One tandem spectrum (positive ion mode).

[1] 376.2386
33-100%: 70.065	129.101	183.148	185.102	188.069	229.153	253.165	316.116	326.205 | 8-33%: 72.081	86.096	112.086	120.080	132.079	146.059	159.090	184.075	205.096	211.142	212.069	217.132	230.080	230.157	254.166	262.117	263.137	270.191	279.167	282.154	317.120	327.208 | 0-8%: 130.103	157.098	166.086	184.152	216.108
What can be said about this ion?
By mass alone: 86.096 C5H12N+, 72.081 C4H10N+, 70.065 C4H8N+. Formula: undetermined. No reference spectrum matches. Retention time: 223 s.

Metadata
Source given for the study: food metagenome
Acquired on: maXis
Preparation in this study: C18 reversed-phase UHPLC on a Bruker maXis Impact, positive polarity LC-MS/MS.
Method: maXis Impact C18 RP-UHPLC positive mode
Setting: food
Material: dijon mustard
Project: GFOP CMI workshop test data
